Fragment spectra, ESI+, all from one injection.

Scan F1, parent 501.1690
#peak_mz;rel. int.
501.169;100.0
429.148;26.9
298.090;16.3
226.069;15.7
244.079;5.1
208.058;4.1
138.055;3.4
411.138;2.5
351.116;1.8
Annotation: [M+Na]+ of C19H30N2O12, probably (NAG)(anNAM)-None, CC(=O)NC1C(OC2C3COC(O3)C(NC(C)=O)C2OC(C)C(=O)O)OC(CO)C(O)C1O. Estimated probability 0.77. RT 2.5 min.
Peaks:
- 138.055 C7H8NO2+
- 208.058 C8H11NNaO4+
- 226.069 C8H13NNaO5+
- 244.079 C8H15NNaO6+
- 298.090 C11H17NNaO7+
- 351.116 C14H20N2NaO7+ (loss of C5H10O5)
- 411.138 C16H24N2NaO9+ (loss of C3H6O3)
- 429.148 C16H26N2NaO10+ (loss of C3H4O2)
- 501.169 C19H30N2NaO12+ precursor
Structure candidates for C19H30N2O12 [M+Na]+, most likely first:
- (NAG)(anNAM)-None, CC(=O)NC1C(OC2C3COC(O3)C(NC(C)=O)C2OC(C)C(=O)O)OC(CO)C(O)C1O (0.77)
- other (0.23)

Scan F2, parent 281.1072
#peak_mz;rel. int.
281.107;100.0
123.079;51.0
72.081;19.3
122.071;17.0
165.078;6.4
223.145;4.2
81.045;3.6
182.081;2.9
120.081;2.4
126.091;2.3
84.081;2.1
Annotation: Tentatively Cc1ncc(Cn2c(C)c(CCO)sc2=O)c(N)n1 (C12H16N4O2S, [M+H]+). Estimated probability 0.51. RT 2.5 min.
Peaks:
- 72.081 C4H10N+
- 81.045 C4H5N2+
- 84.081 C5H10N+ (loss of C7H7N3O2S)
- 120.081 C8H10N+ (loss of C4H7N3O2S)
- 122.071 C6H8N3+ (loss of C6H9NO2S)
- 123.079 C6H9N3+•
- 126.091 C7H12NO+ (loss of C5H5N3OS)
- 165.078 C7H9N4O+ (loss of C5H8OS)
- 281.107 C12H17N4O2S+ precursor
Structure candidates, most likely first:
- Cc1ncc(Cn2c(C)c(CCO)sc2=O)c(N)n1 as [M+H]+ (0.51)
- Cc1ncc(C[n+]2csc(CCOO)c2C)c(N)n1 as [M]+ (0.06)
- CC1=C(CCO)S(=O)C=[N+]1Cc1cnc(C)nc1N as [M]+ (0.04)
- Cc1ncc(C[n+]2csc(C(O)CO)c2C)c(N)n1 as [M]+ (0.03)
- other (0.36)

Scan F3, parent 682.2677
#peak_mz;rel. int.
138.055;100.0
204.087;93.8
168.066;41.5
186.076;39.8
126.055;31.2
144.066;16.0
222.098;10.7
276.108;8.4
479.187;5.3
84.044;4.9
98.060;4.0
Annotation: Tentatively CC(=O)NC1C(O)OC(CO)C(OC2OC(CO)C(OC3OC(CO)C(O)C(O)C3NC(C)=O)C(OC(C)C(=O)O)C2NC(C)=O)C1O (C27H45N3O18, [M+H-H2O]+). Likely class: Organooxygen compounds. Estimated probability 0.50. RT 2.5 min.
Peaks:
- 84.044 C4H6NO+
- 98.060 C5H8NO+
- 126.055 C6H8NO2+
- 138.055 C7H8NO2+
- 144.066 C6H10NO3+
- 168.066 C8H10NO3+
- 186.076 C8H12NO4+
- 204.087 C8H14NO5+
- 222.098 C8H16NO6+
- 276.108 C11H18NO7+
- 479.187 C19H31N2O12+
Structure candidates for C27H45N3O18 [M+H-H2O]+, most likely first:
- CC(=O)NC1C(O)OC(CO)C(OC2OC(CO)C(OC3OC(CO)C(O)C(O)C3NC(C)=O)C(OC(C)C(=O)O)C2NC(C)=O)C1O (0.50)
- other (0.50)

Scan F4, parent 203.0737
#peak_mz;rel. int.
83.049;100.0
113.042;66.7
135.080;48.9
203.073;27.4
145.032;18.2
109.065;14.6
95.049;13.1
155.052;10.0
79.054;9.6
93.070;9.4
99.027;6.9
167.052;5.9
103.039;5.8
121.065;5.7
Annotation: Ranked ion formulas (unconfirmed): C9H15O3S+, score 0.87. If C9H15O3S+: fragment formulas: 167.052 C9H11OS+, 155.052 C8H11OS+, 145.032 C6H9O2S+, 135.080 C9H11O+, 121.065 C8H9O+, 113.042 C6H9S+, 109.065 C7H9O+, 103.039 C4H7O3+, 99.027 C5H7S+, 95.049 C6H7O+, 93.070 C7H9+, 83.049 C5H7O+, 79.054 C6H7+. RT 2.5 min.

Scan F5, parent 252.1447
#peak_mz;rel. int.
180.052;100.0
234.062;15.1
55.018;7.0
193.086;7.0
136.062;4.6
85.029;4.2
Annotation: The ion is C10H22NO6+. A better scan would help confirm this. RT 2.5 min.

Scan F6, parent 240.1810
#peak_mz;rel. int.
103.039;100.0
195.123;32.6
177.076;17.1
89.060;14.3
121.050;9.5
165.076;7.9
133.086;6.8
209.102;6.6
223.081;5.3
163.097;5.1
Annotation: C10H26NO5+; most likely C10H22O5 as [M+NH4]+. No structure assigned. Estimated probability 0.79. RT 2.6 min.
Peaks:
- 89.060 C4H9O2+ (loss of C6H17NO3)
- 103.039 C4H7O3+ (loss of C6H19NO2)
- 121.050 C4H9O4+ (loss of C6H17NO)
- 163.097 C7H15O4+ (loss of C3H11NO)
- 195.123 C8H19O5+ (loss of C2H7N)

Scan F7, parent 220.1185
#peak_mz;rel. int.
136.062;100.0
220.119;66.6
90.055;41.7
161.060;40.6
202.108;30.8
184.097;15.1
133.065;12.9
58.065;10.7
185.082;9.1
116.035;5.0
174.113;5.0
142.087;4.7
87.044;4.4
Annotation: The ion is C9H18NO5+. A better scan would help confirm this. RT 2.6 min.

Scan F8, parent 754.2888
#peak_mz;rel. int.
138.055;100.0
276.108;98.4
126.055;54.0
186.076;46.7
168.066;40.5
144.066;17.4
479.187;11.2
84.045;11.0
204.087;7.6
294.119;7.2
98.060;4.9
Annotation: Tentatively CC(=O)NC1C(OC2C(CO)OC(O)C(NC(C)=O)C2OC(C)C(=O)O)OC(CO)C(OC2OC(CO)C(O)C(OC(C)C(=O)O)C2NC(C)=O)C1O or a related isomer (C30H49N3O20, [M+H-H2O]+). Estimated probability 0.52. RT 2.7 min.
Peaks:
- 84.045 C4H6NO+
- 98.060 C5H8NO+
- 126.055 C6H8NO2+
- 138.055 C7H8NO2+
- 144.066 C6H10NO3+
- 168.066 C8H10NO3+
- 186.076 C8H12NO4+
- 204.087 C8H14NO5+
- 276.108 C11H18NO7+
- 294.119 C11H20NO8+
- 479.187 C19H31N2O12+
Structure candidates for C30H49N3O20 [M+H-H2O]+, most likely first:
- CC(=O)NC1C(OC2C(CO)OC(O)C(NC(C)=O)C2OC(C)C(=O)O)OC(CO)C(OC2OC(CO)C(O)C(OC(C)C(=O)O)C2NC(C)=O)C1O (0.23)
- other (0.77)

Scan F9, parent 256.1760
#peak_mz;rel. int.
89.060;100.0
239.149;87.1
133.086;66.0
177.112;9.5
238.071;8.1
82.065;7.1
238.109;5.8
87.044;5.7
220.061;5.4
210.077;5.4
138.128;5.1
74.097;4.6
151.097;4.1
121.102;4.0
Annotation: [M+NH4]+ of C10H22O6, probably pentaethylene glycol, OCCOCCOCCOCCOCCO. Estimated probability 0.89. RT 2.7 min.
Peaks:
- 87.044 C4H7O2+ (loss of C6H19NO4)
- 89.060 C4H9O2+ from *CCOCCO
- 121.102 C9H13+ (loss of CH13NO6)
- 133.086 C6H13O3+ from *CCOCCOCCO
- 151.097 C6H15O4+ from *OCCOCCOCCO
- 177.112 C8H17O4+ from *CCOCCOCCOCCO
- 239.149 C10H23O6+ (loss of NH3)
Structure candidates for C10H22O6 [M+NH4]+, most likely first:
- pentaethylene glycol, OCCOCCOCCOCCOCCO (0.89)
- other (0.11)

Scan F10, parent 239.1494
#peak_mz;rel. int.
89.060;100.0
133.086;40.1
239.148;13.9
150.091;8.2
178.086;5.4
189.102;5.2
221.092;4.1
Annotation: Tentatively pentaethylene glycol, OCCOCCOCCOCCOCCO or a related isomer (C10H22O6, [M+H]+). A better scan would help confirm this. Estimated probability 0.53. RT 2.7 min.
Peaks:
- 89.060 C4H9O2+ (loss of C6H14O4)
- 133.086 C6H13O3+ (loss of C4H10O3)
- 239.148 C10H23O6+ precursor
Structure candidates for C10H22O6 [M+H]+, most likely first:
- pentaethylene glycol, OCCOCCOCCOCCOCCO (0.39)
- other (0.61)

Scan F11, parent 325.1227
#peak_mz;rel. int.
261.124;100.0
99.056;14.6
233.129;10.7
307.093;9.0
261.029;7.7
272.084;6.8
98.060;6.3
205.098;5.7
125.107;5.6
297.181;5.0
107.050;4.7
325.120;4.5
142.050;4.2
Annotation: C15H21N2O4S+; most likely C15H20N2O4S as [M+H]+. No structure assigned. Estimated probability 0.74. RT 2.7 min.
Peaks:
- 98.060 C5H8NO+
- 99.056 C4H7N2O+
- 107.050 C7H7O+
- 125.107 C7H13N2+
- 142.050 C6H8NO3+ (loss of C9H13NOS)
- 205.098 C11H13N2O2+ (loss of C4H8O2S)
- 233.129 C13H17N2O2+ (loss of C2H4O2S)
- 261.124 C14H17N2O3+ (loss of CH4OS)
- 325.120 C15H21N2O4S+ precursor

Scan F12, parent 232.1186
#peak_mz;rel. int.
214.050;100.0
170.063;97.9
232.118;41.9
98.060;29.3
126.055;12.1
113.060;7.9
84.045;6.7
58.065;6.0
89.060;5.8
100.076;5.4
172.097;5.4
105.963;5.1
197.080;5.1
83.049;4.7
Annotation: The ion is C10H18NO5+. Much of the strong signal is not assigned to this ion. RT 2.7 min.

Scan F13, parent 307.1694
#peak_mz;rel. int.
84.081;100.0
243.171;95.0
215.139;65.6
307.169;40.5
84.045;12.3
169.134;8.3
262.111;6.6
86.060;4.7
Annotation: Ranked ion formulas (unconfirmed): C13H27N2O4S+, score 0.86. If right, neutral C13H26N2O4S, [M+H]+. If C13H27N2O4S+: fragments: 262.111 C11H20NO4S+, 243.171 C12H23N2O3+, 215.139 C10H19N2O3+, 169.134 C9H17N2O+, 86.060 C4H8NO+, 84.081 C5H10N+, 84.045 C4H6NO+. RT 2.7 min.

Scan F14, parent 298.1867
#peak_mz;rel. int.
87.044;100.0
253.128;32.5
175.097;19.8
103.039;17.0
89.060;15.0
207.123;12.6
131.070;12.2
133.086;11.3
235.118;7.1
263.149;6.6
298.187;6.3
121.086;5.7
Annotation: C12H28NO7+; most likely C12H24O7 as [M+NH4]+. No structure assigned. Estimated probability 0.77. RT 2.8 min.
Peaks:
- 87.044 C4H7O2+
- 89.060 C4H9O2+
- 103.039 C4H7O3+ (loss of C8H21NO4)
- 121.086 C5H13O3+ (loss of C7H15NO4)
- 131.070 C6H11O3+ (loss of C6H17NO4)
- 133.086 C6H13O3+ (loss of C6H15NO4)
- 207.123 C9H19O5+ (loss of C3H9NO2)
- 235.118 C10H19O6+ (loss of C2H9NO)
- 253.128 C10H21O7+ (loss of C2H7N)
- 263.149 C12H23O6+ (loss of H2O + NH3)
- 298.187 C12H28NO7+ precursor

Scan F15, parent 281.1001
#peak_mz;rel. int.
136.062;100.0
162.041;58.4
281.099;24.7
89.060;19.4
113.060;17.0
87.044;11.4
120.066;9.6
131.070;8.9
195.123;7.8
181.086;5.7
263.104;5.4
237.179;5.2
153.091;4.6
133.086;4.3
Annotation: Ion formula probably C10H13N6O4+. Estimated probability 0.59. RT 2.8 min.
Peaks:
- 87.044 C4H7O2+ (loss of C6H6N6O2)
- 89.060 C4H9O2+ (loss of C6H4N6O2)
- 113.060 C6H9O2+ (loss of C4H4N6O2)
- 120.066 C4H10NO3+ (loss of C6H3N5O)
- 131.070 C6H11O3+ (loss of C4H2N6O)
- 136.062 C5H6N5+ (loss of C5H7NO4)
- 162.041 C6H4N5O+ (loss of C4H9NO3)
- 281.099 C10H13N6O4+ precursor
Structure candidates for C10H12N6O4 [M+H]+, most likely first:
- 3-hydroxy-2-(7H-purin-6-ylcarbamoylamino)butanoic acid, CC(O)C(NC(=O)Nc1ncnc2nc[nH]c12)C(=O)O (0.08)
- 5-(6-aminopurin-9-yl)-3,4-dihydroxyoxolane-2-carboxamide, NC(=O)C1OC(n2cnc3c(N)ncnc32)C(O)C1O (0.03)
- 3-hydroxy-2-(7H-purin-2-ylcarbamoylamino)butanoic acid, CC(O)C(NC(=O)Nc1ncc2[nH]cnc2n1)C(=O)O (0.03)
- other (0.86)

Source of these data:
Study organism: Cyanobacteria
Acquired on: Q Exactive
Study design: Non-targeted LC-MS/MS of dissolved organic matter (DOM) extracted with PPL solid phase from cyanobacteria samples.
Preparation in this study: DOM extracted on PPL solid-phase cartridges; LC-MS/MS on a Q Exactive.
Sample: material: dissolved organic matter PPL extract; extract: PPL solid phase extraction
Dataset: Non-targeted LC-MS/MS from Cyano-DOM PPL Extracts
